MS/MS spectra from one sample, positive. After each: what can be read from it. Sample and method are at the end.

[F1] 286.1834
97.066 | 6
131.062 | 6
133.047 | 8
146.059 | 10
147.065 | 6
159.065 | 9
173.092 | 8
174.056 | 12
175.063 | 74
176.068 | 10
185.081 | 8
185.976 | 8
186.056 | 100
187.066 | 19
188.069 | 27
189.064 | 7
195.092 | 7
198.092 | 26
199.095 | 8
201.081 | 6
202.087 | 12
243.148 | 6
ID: Tentative composition C18H24NO2+. Confidence 0.58. RT = 505 s.
Candidates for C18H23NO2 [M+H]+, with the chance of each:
  1-hydroxy-2-(non-1-en-1-yl)quinolin-4-one, CCCCCCCC=Cc1cc(=O)c2ccccc2n1O (0.31)
  1-hydroxy-2-[(E)-non-2-enyl]quinolin-4-one, CCCCCCC=CCc1cc(=O)c2ccccc2n1O (0.04)
  something else (0.65)
Annotated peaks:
  202.087 = C12H12NO2+ loss of C6H12
  198.092 = C13H12NO+ loss of C5H12O
  188.069 = C11H10NO2+ loss of C7H14
  186.056 = C11H8NO2+
  174.056 = C10H8NO2+
  146.059 = C9H8NO+
  97.066 = C6H9O+

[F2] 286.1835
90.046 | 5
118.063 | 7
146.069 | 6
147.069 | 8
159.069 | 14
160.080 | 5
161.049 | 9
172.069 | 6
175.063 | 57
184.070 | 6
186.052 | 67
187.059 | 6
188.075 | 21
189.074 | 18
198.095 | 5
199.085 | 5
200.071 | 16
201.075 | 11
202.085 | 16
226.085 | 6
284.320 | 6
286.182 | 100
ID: Tentative composition C18H24NO2+. This scan alone may not settle the call. RT = 464 s

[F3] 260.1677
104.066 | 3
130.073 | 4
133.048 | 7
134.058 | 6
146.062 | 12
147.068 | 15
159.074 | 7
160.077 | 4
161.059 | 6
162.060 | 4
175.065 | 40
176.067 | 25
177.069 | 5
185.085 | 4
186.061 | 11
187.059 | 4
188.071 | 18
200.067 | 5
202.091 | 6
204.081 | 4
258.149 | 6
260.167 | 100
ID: Tentative composition C16H22NO2+. RT = 462 s

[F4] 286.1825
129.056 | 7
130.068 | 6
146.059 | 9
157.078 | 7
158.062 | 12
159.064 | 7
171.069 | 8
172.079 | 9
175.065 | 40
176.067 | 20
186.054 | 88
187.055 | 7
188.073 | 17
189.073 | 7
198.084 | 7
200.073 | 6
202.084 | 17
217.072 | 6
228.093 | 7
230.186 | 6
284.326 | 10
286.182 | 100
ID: Likely calcium adduct ion: CaC15H29NNa+. Confidence 0.79. RT = 433 s

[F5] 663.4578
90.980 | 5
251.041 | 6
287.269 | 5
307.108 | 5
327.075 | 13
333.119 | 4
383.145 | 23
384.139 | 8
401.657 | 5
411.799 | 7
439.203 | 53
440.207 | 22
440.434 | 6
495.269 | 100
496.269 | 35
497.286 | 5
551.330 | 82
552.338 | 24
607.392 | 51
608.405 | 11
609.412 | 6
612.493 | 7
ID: Likely Tris(2,4-di-tert-butylphenyl)phosphate, CC(C)(C)c1ccc(OP(=O)(Oc2ccc(C(C)(C)C)cc2C(C)(C)C)Oc2ccc(C(C)(C)C)cc2C(C)(C)C)c(C(C)(C)C)c1 (C42H63O4P, [M+H]+). Confidence 0.82. RT = 518 s.
Candidates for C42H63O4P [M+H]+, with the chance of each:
  Tris(2,4-di-tert-butylphenyl)phosphate, CC(C)(C)c1ccc(OP(=O)(Oc2ccc(C(C)(C)C)cc2C(C)(C)C)Oc2ccc(C(C)(C)C)cc2C(C)(C)C)c(C(C)(C)C)c1 (0.82)
  something else (0.18)
Annotated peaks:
  609.412 = C38H58O4P+ loss of C4H6
  607.392 = C38H56O4P+ loss of C4H8
  551.330 = C34H48O4P+
  497.286 = C30H42O4P+
  495.269 = C30H40O4P+
  439.203 = C26H32O4P+
  383.145 = C22H24O4P+
  327.075 = C18H16O4P+

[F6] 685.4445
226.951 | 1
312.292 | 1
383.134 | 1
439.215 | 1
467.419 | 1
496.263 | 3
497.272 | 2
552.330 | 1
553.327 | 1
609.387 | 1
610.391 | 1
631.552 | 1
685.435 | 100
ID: Tentative composition C42H63NaO4P+. Another ion of the same compound would help confirm this. RT = 509 s

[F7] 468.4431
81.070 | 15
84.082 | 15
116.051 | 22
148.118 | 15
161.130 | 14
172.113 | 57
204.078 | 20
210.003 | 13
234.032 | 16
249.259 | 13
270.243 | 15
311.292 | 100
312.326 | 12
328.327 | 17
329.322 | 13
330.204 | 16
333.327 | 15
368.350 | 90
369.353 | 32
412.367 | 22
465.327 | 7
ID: Tentatively CCCCCCCCCCCCCCCCCC(=O)OCCN1C(C)(C)CC(O)CC1(C)C or a related isomer (C29H57NO3, [M+H]+). Confidence 0.57. RT = 433 s.
Candidates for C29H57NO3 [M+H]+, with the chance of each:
  CCCCCCCCCCCCCCCCCC(=O)OCCN1C(C)(C)CC(O)CC1(C)C (0.57)
  something else (0.43)
Annotated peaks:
  368.350 = C23H46NO2+
  312.326 = C20H42NO+
  311.292 = C20H39O2+
  270.243 = C16H32NO2+
  249.259 = C18H33+
  84.082 = C5H10N+
  81.070 = C6H9+

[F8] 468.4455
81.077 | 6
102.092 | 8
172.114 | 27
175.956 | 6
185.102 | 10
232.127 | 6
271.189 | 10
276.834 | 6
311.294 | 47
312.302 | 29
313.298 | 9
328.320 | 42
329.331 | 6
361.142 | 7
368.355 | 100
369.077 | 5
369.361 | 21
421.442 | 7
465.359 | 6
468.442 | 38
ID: Tentatively CCCCCCCCCCCCCCCCCC(=O)OCCN1C(C)(C)CC(O)CC1(C)C or a related isomer (C29H57NO3, [M+H]+). Confidence 0.61. RT = 460 s.
Candidates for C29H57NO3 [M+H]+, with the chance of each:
  CCCCCCCCCCCCCCCCCC(=O)OCCN1C(C)(C)CC(O)CC1(C)C (0.61)
  something else (0.39)
Annotated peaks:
  468.442 = C29H58NO3+ (precursor)
  368.355 = C23H46NO2+
  328.320 = C20H42NO2+
  311.294 = C20H39O2+
  102.092 = C5H12NO+

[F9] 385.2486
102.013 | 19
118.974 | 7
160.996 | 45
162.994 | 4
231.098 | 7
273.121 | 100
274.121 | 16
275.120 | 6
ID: Likely formula C19H36N4S2 ([M+H]+, ion C19H37N4S2+). Confidence 0.70. RT = 435 s.
Candidates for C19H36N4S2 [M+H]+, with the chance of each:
  6-(dioctylamino)-1H-1,3,5-triazine-2,4-dithione, CCCCCCCCN(CCCCCCCC)c1nc(=S)[nH]c(=S)[nH]1 (0.10)
  6-[bis(2-ethylhexyl)amino]-1H-1,3,5-triazine-2,4-dithione, CCCCC(CC)CN(CC(CC)CCCC)c1nc(=S)[nH]c(=S)[nH]1 (0.06)
  something else (0.84)
Annotated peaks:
  273.121 = C11H21N4S2+
  231.098 = C10H19N2S2+
  118.974 = C2H3N2S2+

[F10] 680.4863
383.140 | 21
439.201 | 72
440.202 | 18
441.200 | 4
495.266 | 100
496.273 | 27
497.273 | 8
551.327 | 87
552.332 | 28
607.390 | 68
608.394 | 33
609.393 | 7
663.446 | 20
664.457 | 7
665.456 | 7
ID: Likely Tris(2,4-di-tert-butylphenyl)phosphate, CC(C)(C)c1ccc(OP(=O)(Oc2ccc(C(C)(C)C)cc2C(C)(C)C)Oc2ccc(C(C)(C)C)cc2C(C)(C)C)c(C(C)(C)C)c1 (C42H63O4P, [M+NH4]+). Confidence 0.84. RT = 511 s.
Candidates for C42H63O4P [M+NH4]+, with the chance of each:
  Tris(2,4-di-tert-butylphenyl)phosphate, CC(C)(C)c1ccc(OP(=O)(Oc2ccc(C(C)(C)C)cc2C(C)(C)C)Oc2ccc(C(C)(C)C)cc2C(C)(C)C)c(C(C)(C)C)c1 (0.84)
  something else (0.16)
Annotated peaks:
  663.446 = C42H64O4P+ loss of NH3
  607.390 = C38H56O4P+ loss of C4H11N
  551.327 = C34H48O4P+
  495.266 = C30H40O4P+
  439.201 = C26H32O4P+
  383.140 = C22H24O4P+

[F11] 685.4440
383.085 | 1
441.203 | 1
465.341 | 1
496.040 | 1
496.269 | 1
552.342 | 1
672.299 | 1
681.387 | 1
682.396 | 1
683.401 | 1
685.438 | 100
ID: Tentative composition C42H63NaO4P+. Another ion of the same compound would help confirm this. RT = 435 s

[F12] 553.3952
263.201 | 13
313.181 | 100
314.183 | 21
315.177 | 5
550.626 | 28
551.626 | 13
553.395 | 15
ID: Tentative composition C30H58NaO5S+. This scan alone may not settle the call. Confidence 0.67. RT = 458 s.
Candidates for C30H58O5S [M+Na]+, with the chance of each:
  Didodecyl 3,3'-sulphinylbispropionate, CCCCCCCCCCCCOC(=O)CC[S+]([O-])CCC(=O)OCCCCCCCCCCCC (0.24)
  something else (0.76)

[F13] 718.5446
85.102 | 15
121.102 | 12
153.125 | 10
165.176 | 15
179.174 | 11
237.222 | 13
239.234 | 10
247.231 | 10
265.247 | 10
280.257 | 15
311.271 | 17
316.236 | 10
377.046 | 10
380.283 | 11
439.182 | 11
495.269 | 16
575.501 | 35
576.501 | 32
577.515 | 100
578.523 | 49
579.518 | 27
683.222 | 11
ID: Tentative composition C39H77NO8P+. Confidence 0.83. RT = 421 s.
Annotated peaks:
  578.523 = C33H73NO4P+
  577.515 = C37H69O4+
  576.501 = C36H66NO4+
  311.271 = C23H35+
  237.222 = C16H29O+
  121.102 = C9H13+
  85.102 = C6H13+

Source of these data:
Organism: Pseudomonas aeruginosa
MS platform: microTOF LC
Genotype: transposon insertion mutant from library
Extract: ethyl acetate/methanol
Strain: PA14
Project: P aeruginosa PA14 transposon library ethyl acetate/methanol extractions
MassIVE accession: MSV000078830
